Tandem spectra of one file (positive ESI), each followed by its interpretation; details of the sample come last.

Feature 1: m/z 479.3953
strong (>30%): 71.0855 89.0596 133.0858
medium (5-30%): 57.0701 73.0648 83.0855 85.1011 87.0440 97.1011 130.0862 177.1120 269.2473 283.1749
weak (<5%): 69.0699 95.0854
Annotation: [M+H]+ of C26H54O7; a weak lead is 3,6,9,12,15,18-Hexaoxadotriacontan-1-ol, CCCCCCCCCCCCCCOCCOCCOCCOCCOCCOCCO or something close to it. Class: Organooxygen compounds. Estimated probability 0.65. RT 484 s.
Candidates for C26H54O7 [M+H]+, with the chance of each: 3,6,9,12,15,18-Hexaoxadotriacontan-1-ol, CCCCCCCCCCCCCCOCCOCCOCCOCCOCCOCCO: 65% | none of these: 35%
Peaks: m/z 283.1749 C12H27O7+ (C14H28 lost) | m/z 97.1011 C7H13+ | m/z 95.0854 C7H11+ | m/z 87.0440 C4H7O2+ | m/z 85.1011 C6H13+ | m/z 83.0855 C6H11+ | m/z 73.0648 C4H9O+ | m/z 71.0855 C5H11+ | m/z 69.0699 C5H9+ | m/z 57.0701 C4H9+

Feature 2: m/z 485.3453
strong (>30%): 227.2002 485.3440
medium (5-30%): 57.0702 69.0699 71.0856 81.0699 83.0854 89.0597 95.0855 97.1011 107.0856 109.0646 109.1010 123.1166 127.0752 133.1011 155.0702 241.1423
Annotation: Best ion formula, uncertain: C25H50NaO7+. Another ion of the same compound would help confirm this. Estimated probability 0.68. RT 485 s.
Peaks: m/z 485.3440 C25H50NaO7+ precursor | m/z 241.1423 C13H21O4+ | m/z 227.2002 C14H27O2+ | m/z 155.0702 C8H11O3+ | m/z 133.1011 C10H13+ | m/z 127.0752 C7H11O2+ | m/z 123.1166 C9H15+ | m/z 109.1010 C8H13+ | m/z 109.0646 C7H9O+ | m/z 107.0856 C8H11+ | m/z 97.1011 C7H13+ | m/z 95.0855 C7H11+ | m/z 83.0854 C6H11+ | m/z 81.0699 C6H9+ | m/z 71.0856 C5H11+ | m/z 69.0699 C5H9+ | m/z 57.0702 C4H9+

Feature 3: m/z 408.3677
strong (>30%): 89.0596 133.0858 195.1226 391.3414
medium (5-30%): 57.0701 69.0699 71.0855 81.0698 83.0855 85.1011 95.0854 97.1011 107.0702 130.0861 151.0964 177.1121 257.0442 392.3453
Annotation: [M+NH4]+ of C22H46O5; a weak lead is 2-[2-[2-(2-tetradecoxyethoxy)ethoxy]ethoxy]ethanol, CCCCCCCCCCCCCCOCCOCCOCCOCCO or something close to it. Class: Organooxygen compounds. Estimated probability 0.67. RT 485 s.
Candidates for C22H46O5 [M+NH4]+, with the chance of each: 2-[2-[2-(2-tetradecoxyethoxy)ethoxy]ethoxy]ethanol, CCCCCCCCCCCCCCOCCOCCOCCOCCO: 67% | none of these: 33%
Peaks: m/z 391.3414 C22H47O5+ (NH3 lost) | m/z 195.1226 C8H19O5+ | m/z 151.0964 C6H15O4+ | m/z 107.0702 C4H11O3+ | m/z 97.1011 C7H13+ | m/z 95.0854 C7H11+ | m/z 85.1011 C6H13+ | m/z 83.0855 C6H11+ | m/z 81.0698 C6H9+ | m/z 71.0855 C5H11+ | m/z 69.0699 C5H9+ | m/z 57.0701 C4H9+

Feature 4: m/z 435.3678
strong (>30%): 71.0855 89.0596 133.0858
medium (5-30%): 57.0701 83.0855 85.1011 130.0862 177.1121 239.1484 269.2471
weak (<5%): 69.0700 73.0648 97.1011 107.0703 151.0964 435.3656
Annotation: [M+H]+ of C24H50O6; a weak lead is CCCCCCCCCCCCCCOCCOCCOCCOCCOCCO or something close to it. Class: Organooxygen compounds. Estimated probability 0.53. RT 485 s.
Candidates for C24H50O6 [M+H]+, with the chance of each: CCCCCCCCCCCCCCOCCOCCOCCOCCOCCO: 53% | none of these: 47%
Peaks: m/z 435.3656 C24H51O6+ precursor | m/z 239.1484 C10H23O6+ (C14H28 lost) | m/z 151.0964 C6H15O4+ | m/z 107.0703 C4H11O3+ | m/z 97.1011 C7H13+ | m/z 85.1011 C6H13+ | m/z 83.0855 C6H11+ | m/z 73.0648 C4H9O+ | m/z 71.0855 C5H11+ | m/z 69.0700 C5H9+ | m/z 57.0701 C4H9+

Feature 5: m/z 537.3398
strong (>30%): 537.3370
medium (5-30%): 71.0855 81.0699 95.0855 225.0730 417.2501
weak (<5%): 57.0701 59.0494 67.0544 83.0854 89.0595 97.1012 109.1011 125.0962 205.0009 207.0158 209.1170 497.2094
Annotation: By mass alone: 109.1011 C8H13+, 97.1012 C7H13+, 95.0855 C7H11+, 89.0595 C4H9O2+, 83.0854 C6H11+, 81.0699 C6H9+, 71.0855 C5H11+, 67.0544 C5H7+, 59.0494 C3H7O+, 57.0701 C4H9+. RT 486 s.

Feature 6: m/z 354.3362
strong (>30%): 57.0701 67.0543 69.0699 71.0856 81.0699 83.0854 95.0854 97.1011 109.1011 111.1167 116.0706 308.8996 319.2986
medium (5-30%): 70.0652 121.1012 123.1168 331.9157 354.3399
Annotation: Composition C22H44NO2+; not identified further. Estimated probability 1.00. RT 486 s.
Peaks: m/z 354.3399 C22H44NO2+ precursor | m/z 319.2986 C22H39O+ (H2O + NH3 lost) | m/z 123.1168 C9H15+ | m/z 121.1012 C9H13+ | m/z 116.0706 C5H10NO2+ | m/z 111.1167 C8H15+ | m/z 109.1011 C8H13+ | m/z 97.1011 C7H13+ | m/z 95.0854 C7H11+ | m/z 83.0854 C6H11+ | m/z 81.0699 C6H9+ | m/z 71.0856 C5H11+ | m/z 70.0652 C4H8N+ | m/z 69.0699 C5H9+ | m/z 67.0543 C5H7+ | m/z 57.0701 C4H9+

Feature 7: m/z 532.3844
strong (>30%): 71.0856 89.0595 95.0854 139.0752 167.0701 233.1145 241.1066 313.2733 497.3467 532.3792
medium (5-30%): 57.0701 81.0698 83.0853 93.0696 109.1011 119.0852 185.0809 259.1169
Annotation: Best ion formula, uncertain: C28H54NO8+. RT 487 s.
Peaks: m/z 532.3792 C28H54NO8+ precursor | m/z 497.3467 C28H49O7+ (H2O + NH3 lost) | m/z 313.2733 C19H37O3+ | m/z 259.1169 C12H19O6+ | m/z 241.1066 C12H17O5+ | m/z 185.0809 C9H13O4+ | m/z 167.0701 C9H11O3+ | m/z 139.0752 C8H11O2+ | m/z 119.0852 C9H11+ | m/z 109.1011 C8H13+ | m/z 95.0854 C7H11+ | m/z 93.0696 C7H9+ | m/z 83.0853 C6H11+ | m/z 81.0698 C6H9+ | m/z 71.0856 C5H11+ | m/z 57.0701 C4H9+

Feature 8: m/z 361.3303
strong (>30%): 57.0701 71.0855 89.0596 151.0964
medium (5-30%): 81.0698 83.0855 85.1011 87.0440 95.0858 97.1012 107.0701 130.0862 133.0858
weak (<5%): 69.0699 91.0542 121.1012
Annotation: [M+H]+ of C21H44O4; a weak lead is 2-[2-(2-pentadecoxyethoxy)ethoxy]ethanol, CCCCCCCCCCCCCCCOCCOCCOCCO or something close to it. Class: Organooxygen compounds. Estimated probability 0.66. RT 487 s.
Candidates for C21H44O4 [M+H]+, with the chance of each: 2-[2-(2-pentadecoxyethoxy)ethoxy]ethanol, CCCCCCCCCCCCCCCOCCOCCOCCO: 66% | none of these: 34%
Peaks: m/z 151.0964 C6H15O4+ | m/z 121.1012 C9H13+ | m/z 107.0701 C4H11O3+ | m/z 97.1012 C7H13+ | m/z 95.0858 C7H11+ | m/z 91.0542 C7H7+ | m/z 87.0440 C4H7O2+ | m/z 85.1011 C6H13+ | m/z 83.0855 C6H11+ | m/z 81.0698 C6H9+ | m/z 71.0855 C5H11+ | m/z 69.0699 C5H9+ | m/z 57.0701 C4H9+

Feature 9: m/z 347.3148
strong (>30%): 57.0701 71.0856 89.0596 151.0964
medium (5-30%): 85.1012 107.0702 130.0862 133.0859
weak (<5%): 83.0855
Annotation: [M+H]+ of C20H42O4; probably 2-[2-(2-tetradecoxyethoxy)ethoxy]ethanol, CCCCCCCCCCCCCCOCCOCCOCCO or a near isomer. Class: Organooxygen compounds. Estimated probability 0.71. RT 487 s.
Candidates for C20H42O4 [M+H]+, with the chance of each: 2-[2-(2-tetradecoxyethoxy)ethoxy]ethanol, CCCCCCCCCCCCCCOCCOCCOCCO: 71% | none of these: 29%
Peaks: m/z 151.0964 C6H15O4+ (C14H28 lost) | m/z 107.0702 C4H11O3+ | m/z 85.1012 C6H13+ | m/z 83.0855 C6H11+ | m/z 71.0856 C5H11+ | m/z 57.0701 C4H9+

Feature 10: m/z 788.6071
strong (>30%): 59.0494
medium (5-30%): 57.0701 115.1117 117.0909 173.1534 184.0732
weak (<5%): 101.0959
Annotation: Likely formula C40H82O13 ([M+NH4]+, ion C40H86NO13+). Class: Organooxygen compounds. Estimated probability 0.88. RT 488 s.
Candidates for C40H82O13 [M+NH4]+, with the chance of each: CCCCOCC(C)OCC(C)OCC(C)OCC(C)OCC(C)OCC(C)OCC(C)OCC(C)OCC(C)OCC(C)OCC(C)OCC(C)O: 40% | CCCCOC(C)COC(C)COC(C)COC(C)COC(C)COC(C)COC(C)COC(C)COC(C)COC(C)COC(C)COC(C)CO: 26% | none of these: 34%
Peaks: m/z 173.1534 C10H21O2+ | m/z 117.0909 C6H13O2+ | m/z 115.1117 C7H15O+ | m/z 101.0959 C6H13O+ | m/z 59.0494 C3H7O+ | m/z 57.0701 C4H9+

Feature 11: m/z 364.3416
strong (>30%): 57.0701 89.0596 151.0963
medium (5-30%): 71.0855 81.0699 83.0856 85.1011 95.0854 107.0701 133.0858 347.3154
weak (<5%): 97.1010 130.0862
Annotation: [M+NH4]+ of C20H42O4; a weak lead is 2-[2-(2-tetradecoxyethoxy)ethoxy]ethanol, CCCCCCCCCCCCCCOCCOCCOCCO or something close to it. Class: Organooxygen compounds. Estimated probability 0.69. RT 488 s.
Candidates for C20H42O4 [M+NH4]+, with the chance of each: 2-[2-(2-tetradecoxyethoxy)ethoxy]ethanol, CCCCCCCCCCCCCCOCCOCCOCCO: 69% | none of these: 31%
Peaks: m/z 347.3154 C20H43O4+ (NH3 lost) | m/z 151.0963 C6H15O4+ | m/z 107.0701 C4H11O3+ | m/z 97.1010 C7H13+ | m/z 95.0854 C7H11+ | m/z 85.1011 C6H13+ | m/z 83.0856 C6H11+ | m/z 81.0699 C6H9+ | m/z 71.0855 C5H11+ | m/z 57.0701 C4H9+

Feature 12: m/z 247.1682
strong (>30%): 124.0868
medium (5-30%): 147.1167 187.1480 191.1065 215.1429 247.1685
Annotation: The ion at 124.0868 would be the monomer if this is a proton-bound dimer. Losses from the precursor: CH4O to 215.1429, C4H8 to 191.1065, C2H4O2 to 187.1480. By mass alone: 147.1167 C11H15+, 124.0868 C6H10N3+. RT 489 s.

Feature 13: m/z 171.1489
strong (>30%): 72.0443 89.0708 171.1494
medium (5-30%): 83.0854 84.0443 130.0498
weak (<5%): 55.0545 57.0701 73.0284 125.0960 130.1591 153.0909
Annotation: [M+H]+ of C9H18N2O; a weak lead is 3-Cyclohexyl-1,1-dimethylurea, CN(C)C(=O)NC1CCCCC1 or something close to it. Estimated probability 0.50. RT 489 s.
Candidates for C9H18N2O [M+H]+, with the chance of each: 3-Cyclohexyl-1,1-dimethylurea, CN(C)C(=O)NC1CCCCC1: 26% | none of these: 74%
Peaks: m/z 171.1494 C9H19N2O+ precursor | m/z 89.0708 C3H9N2O+ (C6H10 lost) | m/z 84.0443 C4H6NO+ (C5H13N lost) | m/z 83.0854 C6H11+ (C3H8N2O lost) | m/z 72.0443 C3H6NO+ (C6H13N lost) | m/z 57.0701 C4H9+ (C5H10N2O lost) | m/z 55.0545 C4H7+ (C5H12N2O lost)

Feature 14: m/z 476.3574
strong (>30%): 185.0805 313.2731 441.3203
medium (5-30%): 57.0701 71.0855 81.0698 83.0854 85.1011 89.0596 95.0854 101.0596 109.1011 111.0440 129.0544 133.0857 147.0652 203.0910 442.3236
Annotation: Best ion formula, uncertain: C25H50NO7+. RT 489 s.
Peaks: m/z 441.3203 C25H45O6+ (H2O + NH3 lost) | m/z 313.2731 C19H37O3+ (C6H13NO4 lost) | m/z 203.0910 C9H15O5+ | m/z 185.0805 C9H13O4+ | m/z 147.0652 C6H11O4+ | m/z 129.0544 C6H9O3+ | m/z 111.0440 C6H7O2+ | m/z 109.1011 C8H13+ | m/z 101.0596 C5H9O2+ | m/z 95.0854 C7H11+ | m/z 85.1011 C6H13+ | m/z 83.0854 C6H11+ | m/z 81.0698 C6H9+ | m/z 71.0855 C5H11+ | m/z 57.0701 C4H9+

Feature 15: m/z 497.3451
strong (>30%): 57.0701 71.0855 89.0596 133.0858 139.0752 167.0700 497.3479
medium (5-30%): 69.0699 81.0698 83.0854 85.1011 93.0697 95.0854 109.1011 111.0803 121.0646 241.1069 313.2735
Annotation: By mass alone: 139.0752 C8H11O2+, 133.0858 C6H13O3+, 121.0646 C8H9O+, 111.0803 C7H11O+, 109.1011 C8H13+, 95.0854 C7H11+, 93.0697 C7H9+, 89.0596 C4H9O2+, 85.1011 C6H13+, 83.0854 C6H11+, 81.0698 C6H9+, 71.0855 C5H11+, 69.0699 C5H9+, 57.0701 C4H9+. RT 490 s.

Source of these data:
Source given for the study: built environment
Acquired on: Q Exactive
Study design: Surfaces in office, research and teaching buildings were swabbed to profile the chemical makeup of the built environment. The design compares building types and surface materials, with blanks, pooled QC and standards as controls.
This injection: material: plastic surface swab; surface location: buildingMap; method: C18 positive ESI Q Exactive Plus; extract: 50% ethanol; setting: teaching building
Project: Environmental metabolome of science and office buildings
Keywords: built environment
